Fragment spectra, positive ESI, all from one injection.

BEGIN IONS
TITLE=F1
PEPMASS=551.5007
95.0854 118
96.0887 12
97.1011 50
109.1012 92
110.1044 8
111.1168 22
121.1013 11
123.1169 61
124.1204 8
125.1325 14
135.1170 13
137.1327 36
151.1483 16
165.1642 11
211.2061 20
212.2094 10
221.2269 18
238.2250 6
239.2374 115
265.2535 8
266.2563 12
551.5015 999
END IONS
Best ion formula, uncertain: C35H67O4+. Class: Glycerolipids. This scan alone may not settle the call. Eluted at 70.5 min.
Peak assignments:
  m/z 95.0854 C7H11+
  m/z 97.1011 C7H13+
  m/z 109.1012 C8H13+
  m/z 111.1168 C8H15+
  m/z 121.1013 C9H13+
  m/z 123.1169 C9H15+
  m/z 125.1325 C9H17+
  m/z 135.1170 C10H15+
  m/z 137.1327 C10H17+
  m/z 151.1483 C11H19+
  m/z 165.1642 C12H21+
  m/z 211.2061 C14H27O+
  m/z 221.2269 C16H29+
  m/z 239.2374 C16H31O+
  m/z 265.2535 C18H33O+
  m/z 551.5015 C35H67O4+ precursor

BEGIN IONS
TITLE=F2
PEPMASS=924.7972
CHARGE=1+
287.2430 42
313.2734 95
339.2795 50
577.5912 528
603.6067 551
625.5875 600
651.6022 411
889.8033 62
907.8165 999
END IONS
Ion formula C59H106NO6+; adduct and structure open. Eluted at 70.5 min.

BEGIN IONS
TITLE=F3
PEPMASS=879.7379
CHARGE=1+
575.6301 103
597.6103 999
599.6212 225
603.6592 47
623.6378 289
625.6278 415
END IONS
Ion formula C55H100NaO6+; adduct and structure open. This scan alone may not settle the call. Eluted at 70.6 min.

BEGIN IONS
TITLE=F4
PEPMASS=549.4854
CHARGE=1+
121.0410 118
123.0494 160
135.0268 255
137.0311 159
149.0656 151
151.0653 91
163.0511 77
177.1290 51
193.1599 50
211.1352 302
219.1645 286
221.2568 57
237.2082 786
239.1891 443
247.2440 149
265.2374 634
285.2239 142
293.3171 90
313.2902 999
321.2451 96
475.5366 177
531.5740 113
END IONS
Best ion formula, uncertain: C35H65O4+. This scan alone may not settle the call. Much of the strong signal is not assigned to this ion. Eluted at 70.6 min.

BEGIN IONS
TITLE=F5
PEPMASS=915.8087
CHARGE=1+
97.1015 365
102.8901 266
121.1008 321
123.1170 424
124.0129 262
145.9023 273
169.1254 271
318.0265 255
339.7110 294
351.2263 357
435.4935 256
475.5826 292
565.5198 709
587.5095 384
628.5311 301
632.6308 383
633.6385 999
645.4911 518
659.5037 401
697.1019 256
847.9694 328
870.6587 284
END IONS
Best ion formula, uncertain: C57H107N2O6+. This ion alone may not settle the call. Eluted at 70.6 min.

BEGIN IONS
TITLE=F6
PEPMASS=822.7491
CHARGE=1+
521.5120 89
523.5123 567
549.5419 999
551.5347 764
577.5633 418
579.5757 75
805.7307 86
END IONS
Best ion formula, uncertain: C51H100NO6+. This scan alone may not settle the call. Eluted at 70.7 min.

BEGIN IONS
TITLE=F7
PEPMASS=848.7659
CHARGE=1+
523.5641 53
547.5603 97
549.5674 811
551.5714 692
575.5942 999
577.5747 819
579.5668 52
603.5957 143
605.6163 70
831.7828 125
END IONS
Best ion formula, uncertain: C53H102NO6+. This scan alone may not settle the call. Eluted at 70.8 min.

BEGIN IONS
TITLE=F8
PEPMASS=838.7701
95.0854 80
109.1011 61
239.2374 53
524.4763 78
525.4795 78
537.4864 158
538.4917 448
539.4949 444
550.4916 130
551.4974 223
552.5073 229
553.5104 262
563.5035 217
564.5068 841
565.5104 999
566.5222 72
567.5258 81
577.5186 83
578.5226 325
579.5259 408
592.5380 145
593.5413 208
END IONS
Fragments with one fitting formula: 109.1011 C8H13+, 95.0854 C7H11+. Eluted at 70.8 min.

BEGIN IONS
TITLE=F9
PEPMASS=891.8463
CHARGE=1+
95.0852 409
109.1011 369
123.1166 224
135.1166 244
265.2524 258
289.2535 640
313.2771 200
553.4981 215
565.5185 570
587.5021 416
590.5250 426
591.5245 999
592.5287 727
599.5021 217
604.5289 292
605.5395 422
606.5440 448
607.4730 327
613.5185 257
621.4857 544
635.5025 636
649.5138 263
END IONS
Fragments with one fitting formula: 135.1166 C10H15+, 123.1166 C9H15+, 109.1011 C8H13+, 95.0852 C7H11+. Eluted at 70.8 min.

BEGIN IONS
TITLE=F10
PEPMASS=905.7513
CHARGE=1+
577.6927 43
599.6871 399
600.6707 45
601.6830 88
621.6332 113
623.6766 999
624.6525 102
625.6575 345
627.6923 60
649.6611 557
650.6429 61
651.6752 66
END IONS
Ion formula C57H102NaO6+; adduct and structure open. This scan alone may not settle the call. Eluted at 70.8 min.

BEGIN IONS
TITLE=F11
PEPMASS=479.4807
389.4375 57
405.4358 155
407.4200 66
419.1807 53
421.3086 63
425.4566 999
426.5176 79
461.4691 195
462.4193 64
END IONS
Ion formula C32H63O2+; adduct and structure open. This scan alone may not settle the call. Much of the strong signal is not assigned to this ion. Eluted at 70.9 min.

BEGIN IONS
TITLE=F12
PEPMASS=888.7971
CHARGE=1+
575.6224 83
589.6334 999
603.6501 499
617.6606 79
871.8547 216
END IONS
Best ion formula, uncertain: C56H106NO6+. Eluted at 70.9 min.

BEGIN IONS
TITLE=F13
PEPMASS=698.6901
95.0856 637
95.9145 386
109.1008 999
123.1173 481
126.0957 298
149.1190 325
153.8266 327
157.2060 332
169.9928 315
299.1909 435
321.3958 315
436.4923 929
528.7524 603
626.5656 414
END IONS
Best ion formula, uncertain: C44H90NO4+. The selected precursor is its M+2 isotope peak. Eluted at 71.1 min.

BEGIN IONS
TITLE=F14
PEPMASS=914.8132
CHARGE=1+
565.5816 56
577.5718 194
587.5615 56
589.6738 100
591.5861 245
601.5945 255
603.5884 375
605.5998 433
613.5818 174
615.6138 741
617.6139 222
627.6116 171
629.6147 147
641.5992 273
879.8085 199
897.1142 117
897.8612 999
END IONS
Best ion formula, uncertain: C58H108NO6+. Eluted at 71.2 min.

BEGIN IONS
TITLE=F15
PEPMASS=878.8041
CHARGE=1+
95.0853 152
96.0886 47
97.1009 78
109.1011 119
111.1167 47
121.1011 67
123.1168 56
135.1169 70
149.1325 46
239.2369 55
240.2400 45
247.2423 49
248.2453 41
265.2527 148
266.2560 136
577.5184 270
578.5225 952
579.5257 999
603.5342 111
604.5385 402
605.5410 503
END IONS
Fragments with one fitting formula: 135.1169 C10H15+, 123.1168 C9H15+, 121.1011 C9H13+, 109.1011 C8H13+, 97.1009 C7H13+, 95.0853 C7H11+. Eluted at 71.2 min.

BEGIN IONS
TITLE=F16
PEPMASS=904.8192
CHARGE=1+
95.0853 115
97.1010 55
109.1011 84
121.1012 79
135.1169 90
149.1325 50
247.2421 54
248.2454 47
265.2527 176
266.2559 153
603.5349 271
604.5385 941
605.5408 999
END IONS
Best ion formula, uncertain: C57H108NO6+. The selected precursor is its M+2 isotope peak. Eluted at 71.2 min.

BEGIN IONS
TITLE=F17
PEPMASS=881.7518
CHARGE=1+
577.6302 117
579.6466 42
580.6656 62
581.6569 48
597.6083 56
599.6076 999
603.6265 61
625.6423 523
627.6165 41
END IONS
Likely formula C55H102O6 ([M+Na]+, ion C55H102NaO6+). Class: Glycerolipids. This scan alone may not settle the call. Eluted at 71.3 min.
Peak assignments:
  m/z 577.6302 C40H81O+
  m/z 579.6466 C40H83O+
  m/z 599.6076 C40H80NaO+

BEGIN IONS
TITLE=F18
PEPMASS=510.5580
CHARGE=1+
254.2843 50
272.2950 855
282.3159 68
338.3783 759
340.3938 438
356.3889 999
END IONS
Likely formula C34H72NO ([M]+, ion C34H72NO+). Eluted at 71.4 min.
Structure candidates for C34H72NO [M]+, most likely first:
  0.14 CCCCCCCCCCCCCCCCC[N+](CCO)(CCCC)CCCCCCCCCCC (in silico)
  0.86 none of these
Peak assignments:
  m/z 254.2843 C17H36N+
  m/z 272.2950 C17H38NO+
  m/z 282.3159 C19H40N+
  m/z 338.3783 C23H48N+
  m/z 340.3938 C23H50N+
  m/z 356.3889 C23H50NO+

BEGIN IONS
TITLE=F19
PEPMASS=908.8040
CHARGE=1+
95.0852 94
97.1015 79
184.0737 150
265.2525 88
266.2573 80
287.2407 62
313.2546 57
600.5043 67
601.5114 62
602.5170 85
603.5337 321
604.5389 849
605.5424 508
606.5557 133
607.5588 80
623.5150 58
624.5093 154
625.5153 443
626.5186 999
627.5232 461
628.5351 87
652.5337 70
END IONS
Fragments with one fitting formula: 97.1015 C7H13+, 95.0852 C7H11+. Eluted at 71.4 min.

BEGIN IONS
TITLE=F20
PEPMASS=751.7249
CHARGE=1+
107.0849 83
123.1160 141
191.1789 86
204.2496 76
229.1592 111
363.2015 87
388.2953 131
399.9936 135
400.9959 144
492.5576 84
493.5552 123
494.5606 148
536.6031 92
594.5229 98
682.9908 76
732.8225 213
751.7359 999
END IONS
Best ion formula, uncertain: C47H95N2O4+. This ion alone may not settle the call. Eluted at 71.5 min.

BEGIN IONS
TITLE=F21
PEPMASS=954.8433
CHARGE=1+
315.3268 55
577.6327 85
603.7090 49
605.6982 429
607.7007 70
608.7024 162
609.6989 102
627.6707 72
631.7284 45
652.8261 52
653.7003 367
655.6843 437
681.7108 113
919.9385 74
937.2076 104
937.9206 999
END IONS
Best ion formula, uncertain: C61H112NO6+. Eluted at 71.7 min.

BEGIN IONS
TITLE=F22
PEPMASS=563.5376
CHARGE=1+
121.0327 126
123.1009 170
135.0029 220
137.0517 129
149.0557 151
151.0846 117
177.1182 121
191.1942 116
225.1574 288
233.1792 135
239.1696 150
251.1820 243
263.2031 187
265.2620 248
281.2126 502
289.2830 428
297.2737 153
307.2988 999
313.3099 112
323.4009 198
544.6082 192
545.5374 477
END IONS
Best ion formula, uncertain: C37H71O3+. Eluted at 71.7 min.

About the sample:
Organism or sample type: Homo sapiens
Instrument: LTQ Orbitrap Velos
Time: 18 hours
Material: Calu-3 2B4 cells
Treatment: MERS-CoV expressing RFP infection
Method: lipidomics, positive mode
Study: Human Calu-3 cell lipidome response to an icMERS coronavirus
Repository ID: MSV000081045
